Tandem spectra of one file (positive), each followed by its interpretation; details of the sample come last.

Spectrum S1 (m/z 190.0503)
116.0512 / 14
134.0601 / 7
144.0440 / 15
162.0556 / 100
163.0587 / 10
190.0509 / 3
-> Likely Kynurenic acid, O=C(O)c1cc(=O)c2ccccc2[nH]1 (C10H7NO3, [M+H]+). Class: Quinolines and derivatives. Observed at 64 s.
Chance of each structure for C10H7NO3 [M+H]+: Kynurenic acid, O=C(O)c1cc(=O)c2ccccc2[nH]1, p=0.80 | 8-hydroxy-2-quinolinecarboxylic acid, O=C(O)c1ccc2cccc(O)c2n1, p=0.05 | not listed, p=0.15
Fragment ions: m/z 134.0601 C8H8NO+ (C2O2 lost) | m/z 144.0440 C9H6NO+ (CH2O2 lost) | m/z 162.0556 C9H8NO2+ (CO lost) | m/z 190.0509 C10H8NO3+ (precursor)

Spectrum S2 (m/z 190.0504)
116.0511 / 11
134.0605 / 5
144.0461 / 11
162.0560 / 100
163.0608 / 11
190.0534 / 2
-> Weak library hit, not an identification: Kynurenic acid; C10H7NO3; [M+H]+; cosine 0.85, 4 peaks. Formula candidates: C10H8NO3+ (50% of fragment height). The first would be C10H7NO3 as [M+H]+. If C10H8NO3+: fragment formulas: 162.0560 C9H8NO2+, 134.0605 C8H8NO+. Mass differences fit CO to 162.0560, CH2O2 to 144.0461, C2H2O3 to 116.0511. Observed at 62 s.

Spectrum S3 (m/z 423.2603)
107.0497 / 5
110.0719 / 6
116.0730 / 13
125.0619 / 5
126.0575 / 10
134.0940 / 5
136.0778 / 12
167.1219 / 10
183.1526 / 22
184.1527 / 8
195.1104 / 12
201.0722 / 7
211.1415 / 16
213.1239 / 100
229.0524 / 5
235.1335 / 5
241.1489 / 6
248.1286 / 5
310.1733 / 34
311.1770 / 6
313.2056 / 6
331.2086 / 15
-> C21H35N4O5+; most likely C21H34N4O5 as [M+H]+. No structure assigned. Class: Polypeptides. A better scan would help confirm this. Observed at 125 s.
Chance of each structure for C21H34N4O5 [M+H]+: CC(C)CC(N)C(=O)N1CCCC1C(=O)N1CCCC1C(=O)N1CCCC1C(=O)O (in silico), p=0.11 | CCC(C)C(N)C(=O)N1CCCC1C(=O)N1CCCC1C(=O)N1CCCC1C(=O)O (in silico), p=0.08 | not listed, p=0.81
Fragment ions: m/z 107.0497 C7H7O+ | m/z 110.0719 C5H8N3+ | m/z 211.1415 C6H19N4O4+ | m/z 213.1239 C10H17N2O3+ | m/z 235.1335 C14H19O3+ | m/z 248.1286 C14H18NO3+

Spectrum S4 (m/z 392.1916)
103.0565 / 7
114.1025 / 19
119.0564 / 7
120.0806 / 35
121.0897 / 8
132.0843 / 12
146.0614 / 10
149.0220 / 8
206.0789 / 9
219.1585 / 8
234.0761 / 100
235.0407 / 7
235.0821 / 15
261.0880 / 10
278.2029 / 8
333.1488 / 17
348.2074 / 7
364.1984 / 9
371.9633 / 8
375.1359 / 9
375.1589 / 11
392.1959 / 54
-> C18H26N5O5+; most likely C18H25N5O5 as [M+H]+. No structure assigned. Class: Carboxylic acids and derivatives. Observed at 133 s.
Chance of each structure for C18H25N5O5 [M+H]+: Estatin A, N=C(N)NCCCCNC(=O)C(Cc1ccccc1)NC(=O)C1OC1C(=O)O, p=0.48 | NCCCCN=C(N)NC(=O)C(Cc1ccccc1)NC(=O)C1OC1C(=O)O, p=0.08 | not listed, p=0.44
Fragment ions: m/z 114.1025 C5H12N3+ | m/z 120.0806 C8H10N+ | m/z 234.0761 C12H12NO4+ | m/z 261.0880 C13H13N2O4+ | m/z 364.1984 C17H26N5O4+ (CO lost) | m/z 392.1959 C18H26N5O5+ (precursor)

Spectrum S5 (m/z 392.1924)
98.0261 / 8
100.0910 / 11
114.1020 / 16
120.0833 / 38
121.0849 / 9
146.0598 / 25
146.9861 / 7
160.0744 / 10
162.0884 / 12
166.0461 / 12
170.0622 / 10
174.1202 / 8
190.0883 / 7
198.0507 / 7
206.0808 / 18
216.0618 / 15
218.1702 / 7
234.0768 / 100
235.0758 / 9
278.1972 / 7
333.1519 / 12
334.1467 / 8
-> C18H26N5O5+; most likely C18H25N5O5 as [M+H]+. No structure assigned. Class: Carboxylic acids and derivatives. Observed at 140 s.
Chance of each structure for C18H25N5O5 [M+H]+: Estatin A, N=C(N)NCCCCNC(=O)C(Cc1ccccc1)NC(=O)C1OC1C(=O)O, p=0.38 | NCCCCN=C(N)NC(=O)C(Cc1ccccc1)NC(=O)C1OC1C(=O)O, p=0.14 | not listed, p=0.48
Fragment ions: m/z 114.1020 C5H12N3+ | m/z 146.0598 C9H8NO+ | m/z 160.0744 C8H8N4+• | m/z 162.0884 C5H12N3O3+ | m/z 166.0461 C3H8N3O5+ | m/z 198.0507 C7H8N3O4+ | m/z 206.0808 C11H12NO3+ | m/z 216.0618 C7H10N3O5+ | m/z 234.0768 C12H12NO4+ | m/z 278.1972 C14H24N5O+

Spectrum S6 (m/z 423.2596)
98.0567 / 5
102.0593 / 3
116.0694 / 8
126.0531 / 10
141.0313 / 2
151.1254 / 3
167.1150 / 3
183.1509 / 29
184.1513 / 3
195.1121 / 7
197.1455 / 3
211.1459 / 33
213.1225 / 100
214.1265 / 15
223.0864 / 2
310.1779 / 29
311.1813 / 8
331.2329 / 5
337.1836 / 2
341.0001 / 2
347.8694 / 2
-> C21H35N4O5+; most likely C21H34N4O5 as [M+H]+. No structure assigned. Class: Polypeptides. A better scan would help confirm this. Observed at 131 s.
Chance of each structure for C21H34N4O5 [M+H]+: CC(C)CC(N)C(=O)N1CCCC1C(=O)N1CCCC1C(=O)N1CCCC1C(=O)O (in silico), p=0.09 | CCC(C)C(N)C(=O)N1CCCC1C(=O)N1CCCC1C(=O)N1CCCC1C(=O)O (in silico), p=0.08 | not listed, p=0.83
Fragment ions: m/z 126.0531 C4H6N4O+• | m/z 195.1121 C10H15N2O2+ | m/z 213.1225 C10H17N2O3+ | m/z 331.2329 C15H31N4O4+ (C6H4O lost)

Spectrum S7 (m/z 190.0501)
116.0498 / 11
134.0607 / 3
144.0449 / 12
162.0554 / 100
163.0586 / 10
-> Likely Kynurenic acid, O=C(O)c1cc(=O)c2ccccc2[nH]1 (C10H7NO3, [M+H]+). Class: Quinolines and derivatives. Observed at 77 s.
Chance of each structure for C10H7NO3 [M+H]+: Kynurenic acid, O=C(O)c1cc(=O)c2ccccc2[nH]1, p=0.80 | 8-hydroxy-2-quinolinecarboxylic acid, O=C(O)c1ccc2cccc(O)c2n1, p=0.05 | not listed, p=0.15
Fragment ions: m/z 116.0498 C8H6N+ (C2H2O3 lost) | m/z 144.0449 C9H6NO+ (CH2O2 lost) | m/z 162.0554 C9H8NO2+ (CO lost)

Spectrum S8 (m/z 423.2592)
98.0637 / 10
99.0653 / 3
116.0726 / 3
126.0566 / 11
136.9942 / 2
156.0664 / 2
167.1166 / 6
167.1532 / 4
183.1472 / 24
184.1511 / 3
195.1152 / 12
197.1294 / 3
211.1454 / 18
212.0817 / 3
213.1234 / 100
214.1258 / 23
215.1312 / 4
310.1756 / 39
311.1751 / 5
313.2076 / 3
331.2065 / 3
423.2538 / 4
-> C21H35N4O5+; most likely C21H34N4O5 as [M+H]+. No structure assigned. Class: Polypeptides. A better scan would help confirm this. Observed at 134 s.
Chance of each structure for C21H34N4O5 [M+H]+: CC(C)CC(N)C(=O)N1CCCC1C(=O)N1CCCC1C(=O)N1CCCC1C(=O)O (in silico), p=0.11 | CCC(C)C(N)C(=O)N1CCCC1C(=O)N1CCCC1C(=O)N1CCCC1C(=O)O (in silico), p=0.08 | not listed, p=0.81
Fragment ions: m/z 211.1454 C11H19N2O2+ | m/z 213.1234 C10H17N2O3+ | m/z 310.1756 C15H24N3O4+ | m/z 311.1751 C19H23N2O2+

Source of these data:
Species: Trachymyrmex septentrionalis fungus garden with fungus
MS platform: maXis
Sample metadata: method: C18 reverse phase, ESI positive, maXis Q-TOF; extract: dichloromethane-methanol 2:1; strain: JKS1884; material: fungus garden
Study: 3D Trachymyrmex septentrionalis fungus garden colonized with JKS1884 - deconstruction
